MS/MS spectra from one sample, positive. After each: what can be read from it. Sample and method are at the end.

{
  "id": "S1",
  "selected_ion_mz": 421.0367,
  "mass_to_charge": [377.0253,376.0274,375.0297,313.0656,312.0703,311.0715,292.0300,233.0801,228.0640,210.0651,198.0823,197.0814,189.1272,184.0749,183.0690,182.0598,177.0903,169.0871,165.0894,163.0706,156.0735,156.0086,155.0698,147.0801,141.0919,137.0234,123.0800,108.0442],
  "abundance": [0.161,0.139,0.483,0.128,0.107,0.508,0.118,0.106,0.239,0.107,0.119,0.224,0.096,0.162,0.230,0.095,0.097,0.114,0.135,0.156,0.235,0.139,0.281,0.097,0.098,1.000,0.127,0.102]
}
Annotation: Mass differences fit CH2O2 to 375.0297. By mass alone: 155.0698 C8H11O3+, 108.0442 C6H6NO+. Retention time: 217 s.

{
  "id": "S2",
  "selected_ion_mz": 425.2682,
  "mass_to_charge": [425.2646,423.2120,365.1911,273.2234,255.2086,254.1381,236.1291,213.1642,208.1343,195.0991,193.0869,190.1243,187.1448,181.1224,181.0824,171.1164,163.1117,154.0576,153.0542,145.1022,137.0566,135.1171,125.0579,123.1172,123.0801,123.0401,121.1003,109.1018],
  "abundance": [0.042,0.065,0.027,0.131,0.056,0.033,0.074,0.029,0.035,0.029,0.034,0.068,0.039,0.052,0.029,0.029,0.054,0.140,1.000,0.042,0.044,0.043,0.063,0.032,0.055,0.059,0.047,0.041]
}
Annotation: By mass alone: 163.1117 C11H15O+, 153.0542 C8H9O3+. Retention time: 306 s.

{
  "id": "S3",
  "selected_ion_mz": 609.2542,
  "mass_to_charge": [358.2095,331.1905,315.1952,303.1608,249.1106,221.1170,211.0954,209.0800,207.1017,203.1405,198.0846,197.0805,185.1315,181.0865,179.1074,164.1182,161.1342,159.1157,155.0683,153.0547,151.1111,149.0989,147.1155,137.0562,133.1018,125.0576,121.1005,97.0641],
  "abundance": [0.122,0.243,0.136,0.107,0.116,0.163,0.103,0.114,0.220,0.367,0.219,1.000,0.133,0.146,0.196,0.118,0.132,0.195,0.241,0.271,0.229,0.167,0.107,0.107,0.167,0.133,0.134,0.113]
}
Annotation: Ion C30H41O13+, likely [M+H]+ of C30H40O13; structure open. This ion alone may not settle the call. Confidence 0.78. Retention time: 221 s.
Peak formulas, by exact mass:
97.0641: C6H9O+
121.1005: C9H13+
147.1155: C11H15+
151.1111: C10H15O+
153.0547: C8H9O3+
159.1157: C12H15+
164.1182: C11H16O+•
185.1315: C14H17+
197.0805: C10H13O4+
207.1017: C12H15O3+
209.0800: C11H13O4+
211.0954: C11H15O4+
221.1170: C13H17O3+
249.1106: C14H17O4+
315.1952: C20H27O3+
331.1905: C20H27O4+

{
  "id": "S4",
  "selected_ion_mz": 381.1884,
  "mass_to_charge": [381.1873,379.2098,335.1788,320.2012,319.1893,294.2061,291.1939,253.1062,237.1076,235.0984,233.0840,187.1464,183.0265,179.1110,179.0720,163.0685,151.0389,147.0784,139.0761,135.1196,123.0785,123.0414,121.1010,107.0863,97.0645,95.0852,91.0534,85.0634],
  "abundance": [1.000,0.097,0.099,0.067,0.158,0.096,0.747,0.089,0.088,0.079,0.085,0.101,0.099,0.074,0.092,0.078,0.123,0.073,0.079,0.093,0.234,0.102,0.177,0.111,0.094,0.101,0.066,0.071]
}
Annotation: Ion C18H30NaO7+, likely [M+Na]+ of C18H30O7; structure open. A better scan would help confirm this. Confidence 0.92. Retention time: 264 s.
Peak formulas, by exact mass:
91.0534: C7H7+
95.0852: C7H11+
97.0645: C6H9O+
121.1010: C9H13+
147.0784: C8H12NaO+
151.0389: C8H7O3+
183.0265: C6H8NaO5+
253.1062: C13H17O5+
381.1873: C18H30NaO7+ (precursor)

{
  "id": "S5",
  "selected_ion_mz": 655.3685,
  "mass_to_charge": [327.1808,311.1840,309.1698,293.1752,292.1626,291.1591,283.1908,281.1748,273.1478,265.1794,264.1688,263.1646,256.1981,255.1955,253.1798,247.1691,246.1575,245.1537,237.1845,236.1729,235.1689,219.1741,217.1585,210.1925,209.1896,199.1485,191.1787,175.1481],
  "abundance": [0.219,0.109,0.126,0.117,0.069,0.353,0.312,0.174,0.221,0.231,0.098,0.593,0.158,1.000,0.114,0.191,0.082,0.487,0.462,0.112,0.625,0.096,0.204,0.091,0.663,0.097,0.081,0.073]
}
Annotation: Tentative formulas, best first: C34H55O12+ (93% of fragment height). If right, neutral C34H54O12, [M+H]+. Assuming C34H55O12+: main product ions: 327.1808 C17H27O6+, 311.1840 C17H27O5+, 309.1698 C17H25O5+, 293.1752 C17H25O4+, 291.1591 C17H23O4+, 283.1908 C16H27O4+, 281.1748 C16H25O4+, 273.1478 C17H21O3+, 265.1794 C16H25O3+, 263.1646 C16H23O3+, 255.1955 C15H27O3+, 253.1798 C15H25O3+, 247.1691 C16H23O2+, 245.1537 C16H21O2+, 237.1845 C15H25O2+, 235.1689 C15H23O2+, 219.1741 C15H23O+, 217.1585 C15H21O+, 209.1896 C14H25O+, 199.1485 C15H19+, 191.1787 C14H23+, 175.1481 C13H19+. Retention time: 262 s.

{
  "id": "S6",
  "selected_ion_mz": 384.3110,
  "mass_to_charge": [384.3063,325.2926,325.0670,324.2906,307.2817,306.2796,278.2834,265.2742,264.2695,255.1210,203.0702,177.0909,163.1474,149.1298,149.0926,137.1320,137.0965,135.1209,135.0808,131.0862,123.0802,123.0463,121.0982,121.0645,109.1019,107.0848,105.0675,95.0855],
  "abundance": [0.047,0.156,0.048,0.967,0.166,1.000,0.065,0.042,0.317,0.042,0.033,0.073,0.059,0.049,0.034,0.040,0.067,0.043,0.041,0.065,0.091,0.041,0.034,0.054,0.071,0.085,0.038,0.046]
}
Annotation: Ion formula C22H42NO4+; adduct and structure open. This ion alone may not settle the call. Retention time: 243 s.

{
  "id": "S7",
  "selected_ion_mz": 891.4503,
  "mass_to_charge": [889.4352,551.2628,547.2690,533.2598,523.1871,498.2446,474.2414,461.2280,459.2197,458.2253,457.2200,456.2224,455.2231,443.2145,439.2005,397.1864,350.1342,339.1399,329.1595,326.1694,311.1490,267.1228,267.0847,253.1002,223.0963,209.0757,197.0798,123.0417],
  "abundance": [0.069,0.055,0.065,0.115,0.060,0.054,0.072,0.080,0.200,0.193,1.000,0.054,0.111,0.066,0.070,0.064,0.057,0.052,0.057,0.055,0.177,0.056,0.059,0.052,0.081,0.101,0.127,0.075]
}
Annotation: Tentatively Verrucosidinol, COc1c(C)c(C(C)(O)C(O)C(C)=CC(C)=CC2(C)OC(C)C3(C)OC23)oc(=O)c1C or a related isomer (C24H34O7, [2M+Na]+). This ion alone may not settle the call. Confidence 0.68. Retention time: 219 s.
Peak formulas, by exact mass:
197.0798: C10H13O4+
223.0963: C12H15O4+
253.1002: C20H13+
267.0847: C13H15O6+
267.1228: C14H19O5+
311.1490: C16H23O6+
329.1595: C16H25O7+
339.1399: C15H24NaO7+
397.1864: C20H29O8+
455.2231: C21H36NaO9+
461.2280: C27H34NaO5+
533.2598: C25H41O12+

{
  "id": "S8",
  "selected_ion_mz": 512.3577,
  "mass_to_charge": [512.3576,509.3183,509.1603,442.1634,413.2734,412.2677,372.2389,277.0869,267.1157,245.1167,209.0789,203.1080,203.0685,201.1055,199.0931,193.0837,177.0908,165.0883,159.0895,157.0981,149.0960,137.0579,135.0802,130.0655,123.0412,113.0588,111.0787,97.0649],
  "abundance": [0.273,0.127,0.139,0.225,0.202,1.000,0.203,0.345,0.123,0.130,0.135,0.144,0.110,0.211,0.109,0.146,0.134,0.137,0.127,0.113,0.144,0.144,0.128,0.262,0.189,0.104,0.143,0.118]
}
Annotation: By mass alone: 149.0960 C10H13O+, 135.0802 C9H11O+, 130.0655 C9H8N+, 97.0649 C6H9O+. Retention time: 255 s.

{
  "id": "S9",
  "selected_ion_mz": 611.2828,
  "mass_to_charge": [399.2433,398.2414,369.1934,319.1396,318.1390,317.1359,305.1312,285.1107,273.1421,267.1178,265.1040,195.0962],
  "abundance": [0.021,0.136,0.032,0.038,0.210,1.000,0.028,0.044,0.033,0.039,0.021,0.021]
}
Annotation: Best ion formula, uncertain: C32H44NaO10+. Confidence 0.81. Retention time: 266 s.
Peak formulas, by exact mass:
285.1107: C17H17O4+
398.2414: C23H35NaO4+•

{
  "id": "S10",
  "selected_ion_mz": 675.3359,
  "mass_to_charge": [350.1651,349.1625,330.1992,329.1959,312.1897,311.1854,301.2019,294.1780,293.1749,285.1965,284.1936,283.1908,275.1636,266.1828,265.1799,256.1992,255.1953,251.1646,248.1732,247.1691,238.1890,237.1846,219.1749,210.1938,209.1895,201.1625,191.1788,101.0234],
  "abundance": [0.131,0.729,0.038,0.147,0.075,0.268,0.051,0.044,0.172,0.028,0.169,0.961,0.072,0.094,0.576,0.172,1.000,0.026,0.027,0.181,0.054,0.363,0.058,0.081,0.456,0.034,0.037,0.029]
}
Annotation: Best ion formula, uncertain: C34H52NaO12+. This ion alone may not settle the call. Confidence 0.72. Retention time: 262 s.
Peak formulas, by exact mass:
209.1895: C14H25O+
237.1846: C15H25O2+
247.1691: C16H23O2+
255.1953: C15H27O3+
265.1799: C16H25O3+
275.1636: C17H23O3+
283.1908: C16H27O4+
293.1749: C17H25O4+
311.1854: C17H27O5+
329.1959: C17H29O6+

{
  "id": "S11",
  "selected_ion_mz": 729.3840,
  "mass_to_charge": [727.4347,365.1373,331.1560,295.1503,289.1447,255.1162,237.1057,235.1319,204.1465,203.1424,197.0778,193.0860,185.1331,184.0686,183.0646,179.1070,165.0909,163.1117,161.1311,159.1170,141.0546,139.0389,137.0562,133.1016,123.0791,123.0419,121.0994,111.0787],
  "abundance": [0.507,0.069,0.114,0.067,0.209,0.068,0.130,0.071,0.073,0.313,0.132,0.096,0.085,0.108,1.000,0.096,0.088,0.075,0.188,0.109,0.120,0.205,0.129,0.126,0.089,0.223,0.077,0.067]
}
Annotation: By mass alone: 163.1117 C11H15O+, 159.1170 C12H15+, 141.0546 C7H9O3+, 139.0389 C7H7O3+, 133.1016 C10H13+. Retention time: 314 s.

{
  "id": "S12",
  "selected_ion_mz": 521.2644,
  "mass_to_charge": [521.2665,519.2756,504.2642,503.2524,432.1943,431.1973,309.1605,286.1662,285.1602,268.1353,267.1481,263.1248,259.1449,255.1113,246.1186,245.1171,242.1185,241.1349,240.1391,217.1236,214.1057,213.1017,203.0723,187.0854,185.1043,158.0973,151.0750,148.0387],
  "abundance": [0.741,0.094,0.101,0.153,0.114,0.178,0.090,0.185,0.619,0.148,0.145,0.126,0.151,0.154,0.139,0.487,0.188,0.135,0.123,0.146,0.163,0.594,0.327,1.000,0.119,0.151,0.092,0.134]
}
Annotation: Mass differences fit H2O to 503.2524. Retention time: 213 s.

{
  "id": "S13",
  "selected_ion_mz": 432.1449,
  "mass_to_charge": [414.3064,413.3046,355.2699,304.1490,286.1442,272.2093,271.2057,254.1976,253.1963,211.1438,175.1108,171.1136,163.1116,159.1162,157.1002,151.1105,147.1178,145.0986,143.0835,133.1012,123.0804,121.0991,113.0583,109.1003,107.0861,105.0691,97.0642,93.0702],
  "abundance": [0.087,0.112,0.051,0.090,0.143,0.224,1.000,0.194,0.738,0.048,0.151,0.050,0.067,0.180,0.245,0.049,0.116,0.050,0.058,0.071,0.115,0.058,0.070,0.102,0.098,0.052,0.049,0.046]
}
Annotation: By mass alone: 163.1116 C11H15O+, 159.1162 C12H15+, 157.1002 C12H13+, 133.1012 C10H13+, 109.1003 C8H13+, 107.0861 C8H11+, 105.0691 C8H9+. Retention time: 227 s.

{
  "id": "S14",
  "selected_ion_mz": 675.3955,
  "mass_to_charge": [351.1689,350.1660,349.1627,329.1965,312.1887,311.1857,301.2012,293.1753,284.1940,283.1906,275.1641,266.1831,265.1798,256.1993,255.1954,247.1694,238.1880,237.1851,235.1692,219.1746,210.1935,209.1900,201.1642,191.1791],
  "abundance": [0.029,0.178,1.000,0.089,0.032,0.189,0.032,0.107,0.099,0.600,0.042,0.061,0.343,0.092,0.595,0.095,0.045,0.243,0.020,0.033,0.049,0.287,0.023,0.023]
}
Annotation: Best ion formula, uncertain: C34H59O13+. This ion alone may not settle the call. Confidence 0.82. Retention time: 260 s.
Peak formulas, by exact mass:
209.1900: C14H25O+
237.1851: C15H25O2+
247.1694: C16H23O2+
255.1954: C15H27O3+
265.1798: C16H25O3+
275.1641: C17H23O3+
283.1906: C16H27O4+
293.1753: C17H25O4+
311.1857: C17H27O5+
329.1965: C17H29O6+
349.1627: C19H25O6+

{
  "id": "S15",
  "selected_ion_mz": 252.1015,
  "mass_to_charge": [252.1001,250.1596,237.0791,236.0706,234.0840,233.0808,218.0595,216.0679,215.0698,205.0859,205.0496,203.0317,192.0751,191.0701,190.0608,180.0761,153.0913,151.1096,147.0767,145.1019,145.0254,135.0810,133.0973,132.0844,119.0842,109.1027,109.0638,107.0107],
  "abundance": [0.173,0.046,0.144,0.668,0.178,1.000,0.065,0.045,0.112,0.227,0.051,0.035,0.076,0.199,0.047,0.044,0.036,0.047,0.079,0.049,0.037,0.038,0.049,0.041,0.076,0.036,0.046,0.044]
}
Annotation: Best ion formula, uncertain: C16H14NO2+. Much of the strong signal is not assigned to this ion. Retention time: 242 s.

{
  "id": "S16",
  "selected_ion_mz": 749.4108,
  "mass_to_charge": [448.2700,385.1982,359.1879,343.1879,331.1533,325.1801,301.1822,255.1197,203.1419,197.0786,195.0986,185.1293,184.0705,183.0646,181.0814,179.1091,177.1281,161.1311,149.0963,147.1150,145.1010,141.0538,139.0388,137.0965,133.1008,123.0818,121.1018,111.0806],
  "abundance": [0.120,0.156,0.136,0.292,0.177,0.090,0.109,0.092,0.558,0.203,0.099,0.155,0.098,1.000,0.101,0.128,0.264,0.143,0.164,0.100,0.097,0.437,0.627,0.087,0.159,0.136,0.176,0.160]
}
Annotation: By mass alone: 161.1311 C12H17+, 149.0963 C10H13O+, 145.1010 C11H13+, 139.0388 C7H7O3+, 137.0965 C9H13O+, 133.1008 C10H13+, 111.0806 C7H11O+. Retention time: 307 s.

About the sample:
Instrument: impact HD
Preparation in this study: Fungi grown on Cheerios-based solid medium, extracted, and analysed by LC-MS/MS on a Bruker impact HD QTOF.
Run type: medium control
Material: fungal culture extract
Medium: Cheerios-based medium
Title: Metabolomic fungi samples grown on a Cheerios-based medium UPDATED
Tags: Metabolomic, fungi, Microbes, Cheerios
